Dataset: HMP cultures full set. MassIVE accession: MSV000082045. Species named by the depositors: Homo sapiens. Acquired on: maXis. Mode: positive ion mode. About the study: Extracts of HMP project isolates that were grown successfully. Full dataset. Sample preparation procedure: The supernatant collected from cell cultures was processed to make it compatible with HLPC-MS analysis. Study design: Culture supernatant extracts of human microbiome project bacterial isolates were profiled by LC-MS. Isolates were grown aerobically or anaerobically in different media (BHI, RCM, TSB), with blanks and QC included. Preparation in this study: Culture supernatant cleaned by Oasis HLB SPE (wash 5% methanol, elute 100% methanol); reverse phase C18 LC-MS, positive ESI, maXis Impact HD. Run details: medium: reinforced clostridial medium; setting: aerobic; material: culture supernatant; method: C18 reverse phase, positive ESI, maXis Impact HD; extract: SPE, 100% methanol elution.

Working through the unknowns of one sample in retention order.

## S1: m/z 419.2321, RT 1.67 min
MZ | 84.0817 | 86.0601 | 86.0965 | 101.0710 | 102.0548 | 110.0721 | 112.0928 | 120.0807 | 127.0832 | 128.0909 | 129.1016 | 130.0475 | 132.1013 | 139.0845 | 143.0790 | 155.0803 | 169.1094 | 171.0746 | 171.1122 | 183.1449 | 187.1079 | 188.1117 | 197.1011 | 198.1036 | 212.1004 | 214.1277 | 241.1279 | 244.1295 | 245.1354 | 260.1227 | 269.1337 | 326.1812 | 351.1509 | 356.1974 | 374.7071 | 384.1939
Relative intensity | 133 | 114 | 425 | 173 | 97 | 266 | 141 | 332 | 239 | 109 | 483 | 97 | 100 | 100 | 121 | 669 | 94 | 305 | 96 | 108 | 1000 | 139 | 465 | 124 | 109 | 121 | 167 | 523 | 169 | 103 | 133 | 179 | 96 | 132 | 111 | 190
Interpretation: Losses from the precursor: H2O + NH3 to 384.1939. Small ions: 102.0548 C4H8NO2+, 101.0710 C4H9N2O+, 86.0965 C5H12N+, 86.0601 C4H8NO+, 84.0817 C5H10N+. Commonly read as 86.0965 (leucine or isoleucine immonium), though other structures fit.

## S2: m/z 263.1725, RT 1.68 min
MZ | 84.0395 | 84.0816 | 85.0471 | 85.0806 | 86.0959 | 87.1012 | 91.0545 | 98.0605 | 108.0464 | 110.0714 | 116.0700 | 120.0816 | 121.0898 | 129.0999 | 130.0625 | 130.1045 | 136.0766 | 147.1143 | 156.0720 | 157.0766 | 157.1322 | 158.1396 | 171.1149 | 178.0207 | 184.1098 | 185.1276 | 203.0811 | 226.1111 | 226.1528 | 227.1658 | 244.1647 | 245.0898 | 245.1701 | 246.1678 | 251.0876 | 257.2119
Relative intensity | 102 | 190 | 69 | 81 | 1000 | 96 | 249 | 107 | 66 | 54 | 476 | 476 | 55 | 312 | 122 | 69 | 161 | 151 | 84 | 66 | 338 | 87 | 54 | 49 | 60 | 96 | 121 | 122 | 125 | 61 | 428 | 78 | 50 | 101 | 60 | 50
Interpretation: Small ions: 116.0700 C5H10NO2+, 98.0605 C5H8NO+, 86.0959 C5H12N+, 84.0816 C5H10N+. Commonly read as 86.0959 (leucine or isoleucine immonium), 84.0816 (lysine or pipecolate immonium), though other structures fit.

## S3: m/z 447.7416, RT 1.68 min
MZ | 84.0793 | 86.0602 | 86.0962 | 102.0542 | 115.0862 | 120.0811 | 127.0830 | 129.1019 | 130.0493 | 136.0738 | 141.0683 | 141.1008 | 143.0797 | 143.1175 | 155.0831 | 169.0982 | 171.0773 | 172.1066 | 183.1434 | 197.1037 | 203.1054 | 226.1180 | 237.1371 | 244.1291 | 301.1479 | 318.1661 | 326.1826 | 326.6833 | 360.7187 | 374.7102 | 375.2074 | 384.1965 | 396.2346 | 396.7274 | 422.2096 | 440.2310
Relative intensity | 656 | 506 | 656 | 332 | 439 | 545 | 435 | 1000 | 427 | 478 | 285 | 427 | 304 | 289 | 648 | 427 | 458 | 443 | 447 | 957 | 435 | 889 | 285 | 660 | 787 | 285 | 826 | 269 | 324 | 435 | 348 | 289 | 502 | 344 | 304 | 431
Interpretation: Small ions: 130.0493 C5H8NO3+, 115.0862 C5H11N2O+, 102.0542 C4H8NO2+, 86.0962 C5H12N+, 86.0602 C4H8NO+, 84.0793 C5H10N+. Commonly read as 86.0962 (leucine or isoleucine immonium), 84.0793 (lysine or pipecolate immonium), though other structures fit.

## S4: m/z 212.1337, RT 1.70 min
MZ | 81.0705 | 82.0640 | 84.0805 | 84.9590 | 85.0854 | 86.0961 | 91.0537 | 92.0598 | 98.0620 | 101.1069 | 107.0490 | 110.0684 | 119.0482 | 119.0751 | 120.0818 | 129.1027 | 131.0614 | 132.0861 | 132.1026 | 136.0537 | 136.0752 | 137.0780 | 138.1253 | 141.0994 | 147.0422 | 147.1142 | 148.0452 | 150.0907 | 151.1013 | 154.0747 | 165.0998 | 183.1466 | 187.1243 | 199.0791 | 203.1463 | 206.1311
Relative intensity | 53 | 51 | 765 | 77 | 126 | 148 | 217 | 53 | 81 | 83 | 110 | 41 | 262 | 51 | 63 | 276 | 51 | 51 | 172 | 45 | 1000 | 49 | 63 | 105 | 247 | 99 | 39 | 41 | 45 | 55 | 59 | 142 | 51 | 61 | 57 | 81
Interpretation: No confident match or formula.

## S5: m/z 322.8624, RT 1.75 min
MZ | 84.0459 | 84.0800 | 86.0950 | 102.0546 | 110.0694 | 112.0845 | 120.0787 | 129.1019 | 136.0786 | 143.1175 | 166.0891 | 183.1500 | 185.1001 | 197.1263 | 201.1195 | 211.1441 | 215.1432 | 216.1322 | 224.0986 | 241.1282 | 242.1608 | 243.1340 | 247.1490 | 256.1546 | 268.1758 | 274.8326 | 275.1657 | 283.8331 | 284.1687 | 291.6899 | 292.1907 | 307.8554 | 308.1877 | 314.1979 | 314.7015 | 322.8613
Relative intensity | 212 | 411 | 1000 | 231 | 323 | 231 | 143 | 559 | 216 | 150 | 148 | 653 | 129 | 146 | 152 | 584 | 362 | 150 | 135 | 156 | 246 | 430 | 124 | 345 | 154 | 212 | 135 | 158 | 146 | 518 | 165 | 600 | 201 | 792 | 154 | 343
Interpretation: Small ions: 102.0546 C4H8NO2+, 86.0950 C5H12N+, 84.0800 C5H10N+. Commonly read as 86.0950 (leucine or isoleucine immonium), 84.0800 (lysine or pipecolate immonium), though other structures fit.

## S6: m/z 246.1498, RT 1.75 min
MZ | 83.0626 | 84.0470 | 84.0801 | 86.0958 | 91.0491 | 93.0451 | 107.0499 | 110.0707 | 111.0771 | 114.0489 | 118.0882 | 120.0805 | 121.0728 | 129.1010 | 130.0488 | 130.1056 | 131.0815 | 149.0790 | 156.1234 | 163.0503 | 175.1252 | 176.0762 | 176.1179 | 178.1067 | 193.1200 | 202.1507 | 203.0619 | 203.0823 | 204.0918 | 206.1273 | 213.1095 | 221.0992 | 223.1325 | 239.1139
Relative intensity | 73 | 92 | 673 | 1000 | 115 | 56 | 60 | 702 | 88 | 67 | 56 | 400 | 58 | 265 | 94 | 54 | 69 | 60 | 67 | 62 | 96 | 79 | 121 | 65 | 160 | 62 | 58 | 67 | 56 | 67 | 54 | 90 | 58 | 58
ion | - | - | C5H10N+ | C5H12N+ | - | - | C7H7O+ | - | - | - | - | - | - | - | - | - | - | - | - | - | - | - | C12H16O+• | - | - | - | - | - | - | - | - | - | - | -
Interpretation: C15H20NO2+; most likely C15H19NO2 as [M+H]+. No structure assigned. Confidence 0.71.

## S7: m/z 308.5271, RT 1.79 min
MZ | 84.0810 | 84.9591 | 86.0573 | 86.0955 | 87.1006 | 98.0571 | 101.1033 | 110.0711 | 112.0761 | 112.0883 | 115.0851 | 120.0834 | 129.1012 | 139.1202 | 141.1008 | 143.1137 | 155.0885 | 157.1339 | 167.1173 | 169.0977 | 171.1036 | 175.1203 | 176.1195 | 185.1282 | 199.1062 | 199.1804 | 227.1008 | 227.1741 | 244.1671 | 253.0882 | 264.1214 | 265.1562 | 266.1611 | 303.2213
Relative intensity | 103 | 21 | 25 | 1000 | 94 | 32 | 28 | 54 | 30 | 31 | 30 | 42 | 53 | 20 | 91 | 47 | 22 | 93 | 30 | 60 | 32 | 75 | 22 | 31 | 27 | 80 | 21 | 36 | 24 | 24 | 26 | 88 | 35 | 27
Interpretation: Small ions: 86.0955 C5H12N+, 84.0810 C5H10N+. Commonly read as 86.0955 (leucine or isoleucine immonium), though other structures fit.

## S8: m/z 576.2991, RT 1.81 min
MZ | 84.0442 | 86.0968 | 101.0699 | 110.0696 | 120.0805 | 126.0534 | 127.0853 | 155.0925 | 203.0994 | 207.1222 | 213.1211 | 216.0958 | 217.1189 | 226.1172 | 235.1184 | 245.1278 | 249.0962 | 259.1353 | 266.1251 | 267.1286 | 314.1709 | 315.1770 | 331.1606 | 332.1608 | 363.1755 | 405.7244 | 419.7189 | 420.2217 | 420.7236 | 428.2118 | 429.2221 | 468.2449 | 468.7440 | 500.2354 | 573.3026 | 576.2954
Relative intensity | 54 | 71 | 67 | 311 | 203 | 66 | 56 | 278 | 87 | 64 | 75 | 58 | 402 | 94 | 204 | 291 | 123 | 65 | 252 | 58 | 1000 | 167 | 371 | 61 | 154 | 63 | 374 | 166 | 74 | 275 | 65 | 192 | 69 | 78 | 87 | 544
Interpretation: Small ions: 101.0699 C4H9N2O+, 86.0968 C5H12N+, 84.0442 C4H6NO+.

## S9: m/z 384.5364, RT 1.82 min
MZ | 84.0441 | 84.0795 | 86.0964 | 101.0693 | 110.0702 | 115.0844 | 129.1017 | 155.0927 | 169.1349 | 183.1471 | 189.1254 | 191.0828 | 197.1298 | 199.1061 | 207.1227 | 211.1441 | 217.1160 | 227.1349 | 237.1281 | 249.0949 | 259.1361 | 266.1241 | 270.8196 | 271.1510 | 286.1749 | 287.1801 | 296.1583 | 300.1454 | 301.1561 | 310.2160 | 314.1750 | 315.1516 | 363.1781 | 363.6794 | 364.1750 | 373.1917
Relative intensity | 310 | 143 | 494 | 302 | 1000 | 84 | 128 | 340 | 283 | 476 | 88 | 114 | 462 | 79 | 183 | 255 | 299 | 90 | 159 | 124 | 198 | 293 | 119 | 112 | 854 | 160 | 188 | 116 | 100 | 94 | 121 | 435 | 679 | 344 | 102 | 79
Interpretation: Small ions: 86.0964 C5H12N+, 84.0795 C5H10N+, 84.0441 C4H6NO+. Commonly read as 86.0964 (leucine or isoleucine immonium), 84.0441 (glutamate or glutamine fragment), though other structures fit.

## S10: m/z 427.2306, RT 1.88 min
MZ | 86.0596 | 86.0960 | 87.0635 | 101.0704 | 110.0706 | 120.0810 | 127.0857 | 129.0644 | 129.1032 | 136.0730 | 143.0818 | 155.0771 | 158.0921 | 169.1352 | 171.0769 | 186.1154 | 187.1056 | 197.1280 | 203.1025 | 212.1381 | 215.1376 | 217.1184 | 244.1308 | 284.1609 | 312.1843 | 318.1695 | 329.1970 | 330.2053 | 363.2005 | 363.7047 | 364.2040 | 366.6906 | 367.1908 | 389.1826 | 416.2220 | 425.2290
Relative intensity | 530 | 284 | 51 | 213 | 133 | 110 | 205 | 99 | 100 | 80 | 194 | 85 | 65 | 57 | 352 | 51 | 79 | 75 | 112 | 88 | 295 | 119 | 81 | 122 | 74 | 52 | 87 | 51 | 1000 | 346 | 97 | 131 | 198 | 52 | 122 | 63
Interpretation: Small ions: 101.0704 C4H9N2O+, 86.0960 C5H12N+, 86.0596 C4H8NO+. Commonly read as 86.0960 (leucine or isoleucine immonium), though other structures fit.

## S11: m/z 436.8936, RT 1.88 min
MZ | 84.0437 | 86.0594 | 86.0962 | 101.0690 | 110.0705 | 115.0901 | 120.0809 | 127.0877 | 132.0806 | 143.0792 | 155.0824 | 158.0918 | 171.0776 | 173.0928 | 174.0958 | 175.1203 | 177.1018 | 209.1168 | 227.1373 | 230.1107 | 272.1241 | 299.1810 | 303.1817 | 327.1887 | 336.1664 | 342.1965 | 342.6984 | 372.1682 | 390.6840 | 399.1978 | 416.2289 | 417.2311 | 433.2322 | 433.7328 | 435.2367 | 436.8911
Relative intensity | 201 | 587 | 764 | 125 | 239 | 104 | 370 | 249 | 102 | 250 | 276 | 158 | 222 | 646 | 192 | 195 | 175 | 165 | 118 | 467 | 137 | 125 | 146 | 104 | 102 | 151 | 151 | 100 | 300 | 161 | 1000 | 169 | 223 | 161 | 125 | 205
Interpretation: Small ions: 132.0806 C9H10N+, 86.0962 C5H12N+, 86.0594 C4H8NO+, 84.0437 C4H6NO+. Commonly read as 86.0962 (leucine or isoleucine immonium), 84.0437 (glutamate or glutamine fragment), though other structures fit.

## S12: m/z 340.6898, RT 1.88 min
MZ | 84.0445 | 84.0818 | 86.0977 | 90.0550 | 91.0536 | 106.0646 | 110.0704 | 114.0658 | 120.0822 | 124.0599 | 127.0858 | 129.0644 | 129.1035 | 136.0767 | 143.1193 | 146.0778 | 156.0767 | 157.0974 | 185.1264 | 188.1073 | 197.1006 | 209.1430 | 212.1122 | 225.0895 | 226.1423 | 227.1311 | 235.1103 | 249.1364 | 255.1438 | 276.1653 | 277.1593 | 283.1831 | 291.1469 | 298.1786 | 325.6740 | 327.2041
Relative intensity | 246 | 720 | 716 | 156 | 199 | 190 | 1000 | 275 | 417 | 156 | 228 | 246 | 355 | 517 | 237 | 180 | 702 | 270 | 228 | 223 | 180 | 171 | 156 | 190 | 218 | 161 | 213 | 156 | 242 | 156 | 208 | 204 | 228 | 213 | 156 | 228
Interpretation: Small ions: 106.0646 C7H8N+, 91.0536 C7H7+, 90.0550 C3H8NO2+, 84.0445 C4H6NO+. Commonly read as 91.0536 (benzyl or tropylium), 84.0445 (glutamate or glutamine fragment), though other structures fit.

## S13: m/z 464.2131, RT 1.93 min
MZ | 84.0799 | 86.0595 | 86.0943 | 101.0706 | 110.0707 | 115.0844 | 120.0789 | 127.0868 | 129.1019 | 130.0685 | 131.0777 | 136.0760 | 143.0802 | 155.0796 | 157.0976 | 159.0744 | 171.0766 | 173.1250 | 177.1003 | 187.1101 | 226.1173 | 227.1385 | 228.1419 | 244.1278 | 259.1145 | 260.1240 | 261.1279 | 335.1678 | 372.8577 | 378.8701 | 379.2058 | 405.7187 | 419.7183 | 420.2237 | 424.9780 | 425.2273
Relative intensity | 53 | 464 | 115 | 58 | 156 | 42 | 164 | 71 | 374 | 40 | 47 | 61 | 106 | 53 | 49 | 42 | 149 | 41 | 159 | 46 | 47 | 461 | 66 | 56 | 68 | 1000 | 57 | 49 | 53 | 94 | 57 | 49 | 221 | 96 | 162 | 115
ion | C5H10N+ | C4H8NO+ | - | C4H9N2O+ | C5H8N3+ | - | - | C6H11N2O+ | - | - | - | C8H10NO+ | C6H11N2O2+ | - | C7H13N2O2+ | - | C7H11N2O3+ | - | - | - | C10H16N3O3+ | C11H19N2O3+ | - | C10H18N3O4+ | - | C10H18N3O5+ | - | - | - | - | - | - | - | C20H30N5O5+ (CO2 lost) | - | -
Interpretation: C21H30N5O7+; most likely C21H29N5O7 as [M+H]+. No structure assigned. Confidence 0.90.
Structure candidates for C21H29N5O7 [M+H]+, most likely first: CC(NC(=O)CNC(=O)C1CC(O)CN1C(=O)C(Cc1ccccc1)NC(=O)CN)C(=O)O (in silico) (18%) | other (82%)

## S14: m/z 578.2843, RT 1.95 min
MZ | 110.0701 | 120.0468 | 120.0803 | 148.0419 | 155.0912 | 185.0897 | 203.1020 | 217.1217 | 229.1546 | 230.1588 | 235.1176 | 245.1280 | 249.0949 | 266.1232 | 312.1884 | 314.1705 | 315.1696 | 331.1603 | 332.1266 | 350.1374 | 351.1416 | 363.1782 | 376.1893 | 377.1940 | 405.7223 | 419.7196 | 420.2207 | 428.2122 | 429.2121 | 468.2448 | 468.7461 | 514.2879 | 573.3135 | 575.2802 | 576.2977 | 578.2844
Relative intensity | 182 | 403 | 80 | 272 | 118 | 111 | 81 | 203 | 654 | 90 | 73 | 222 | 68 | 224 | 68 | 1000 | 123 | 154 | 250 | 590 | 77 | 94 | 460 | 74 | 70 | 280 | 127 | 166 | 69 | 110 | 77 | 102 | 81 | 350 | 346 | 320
ion | C5H8N3+ | C4H10NOS+ | - | C5H10NO2S+ | C6H11N4O+ | C6H11N5O2+• | C8H15N2O4+ | C14H17O2+ | C11H21N2O3+ | - | - | C14H17N2O2+ | - | - | - | C14H24N3O5+ | - | C13H23N4O6+ | C13H22N3O5S+ | C13H24N3O6S+ | - | C20H27O6+ | C16H30N3O5S+ | - | - | - | - | - | - | - | - | - | - | - | - | precursor
Interpretation: C24H44N5O9S+; most likely C24H43N5O9S as [M+H]+. No structure assigned. Confidence 0.84.
Structure candidates for C24H43N5O9S [M+H]+, most likely first: CC(C)CC(NC(=O)C1CCCN1C(=O)C(CCS(C)=O)NC(=O)C(NC(=O)C(N)C(C)O)C(C)O)C(=O)O (in silico) (7%) | CCC(C)C(NC(=O)C1CCCN1C(=O)C(CCS(C)=O)NC(=O)C(NC(=O)C(N)C(C)O)C(C)O)C(=O)O (in silico) (3%) | other (90%)

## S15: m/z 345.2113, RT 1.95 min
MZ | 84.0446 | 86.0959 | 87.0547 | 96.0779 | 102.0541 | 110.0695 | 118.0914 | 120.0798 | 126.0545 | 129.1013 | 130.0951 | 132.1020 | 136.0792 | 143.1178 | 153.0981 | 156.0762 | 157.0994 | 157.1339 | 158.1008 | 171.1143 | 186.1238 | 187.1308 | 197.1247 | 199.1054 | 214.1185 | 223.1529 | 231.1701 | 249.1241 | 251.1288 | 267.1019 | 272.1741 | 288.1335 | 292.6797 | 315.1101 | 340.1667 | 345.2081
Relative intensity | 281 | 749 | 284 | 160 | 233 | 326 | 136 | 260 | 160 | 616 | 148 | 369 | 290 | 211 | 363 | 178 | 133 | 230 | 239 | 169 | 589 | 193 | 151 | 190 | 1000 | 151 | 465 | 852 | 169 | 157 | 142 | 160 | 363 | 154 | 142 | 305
ion | C4H6NO+ | C5H12N+ | C3H7N2O+ | - | C4H8NO2+ | - | - | - | C6H8NO2+ | - | - | C6H14NO2+ | - | C7H15N2O+ | - | C6H10N3O2+ | - | C8H17N2O+ | - | - | C8H16N3O2+ | - | C5H17N4O4+ | - | C9H16N3O3+ | C10H23O5+ | C11H23N2O3+ | C13H17N2O3+ (C2H12N2O2 lost) | - | - | - | - | - | - | - | -
Interpretation: Ion formula probably C15H29N4O5+. This scan alone may not settle the call. Confidence 0.76.
Structure candidates for C15H28N4O5 [M+H]+, most likely first: Leu-Asn-Val, CC(C)CC(N)C(=O)NC(CC(N)=O)C(=O)NC(C(=O)O)C(C)C (4%) | Ile-Asn-Val, CCC(C)C(N)C(=O)NC(CC(N)=O)C(=O)NC(C(=O)O)C(C)C (3%) | Asn-Val-Leu, CC(C)CC(NC(=O)C(NC(=O)C(N)CC(N)=O)C(C)C)C(=O)O (3%) | other (90%)

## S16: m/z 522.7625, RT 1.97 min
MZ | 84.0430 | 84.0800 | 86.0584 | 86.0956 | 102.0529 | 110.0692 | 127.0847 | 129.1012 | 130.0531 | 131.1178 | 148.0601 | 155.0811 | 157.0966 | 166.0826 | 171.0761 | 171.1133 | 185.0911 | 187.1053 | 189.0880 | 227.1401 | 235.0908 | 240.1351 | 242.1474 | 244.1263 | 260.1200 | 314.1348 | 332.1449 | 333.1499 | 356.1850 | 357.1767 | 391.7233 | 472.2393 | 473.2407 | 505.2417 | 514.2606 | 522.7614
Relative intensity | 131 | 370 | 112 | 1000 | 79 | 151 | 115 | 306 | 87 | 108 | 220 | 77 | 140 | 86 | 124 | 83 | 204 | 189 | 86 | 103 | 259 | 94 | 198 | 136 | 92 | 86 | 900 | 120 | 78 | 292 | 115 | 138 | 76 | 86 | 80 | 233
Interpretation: Small ions: 86.0956 C5H12N+, 84.0800 C5H10N+. Commonly read as 86.0956 (leucine or isoleucine immonium), 84.0800 (lysine or pipecolate immonium), though other structures fit.
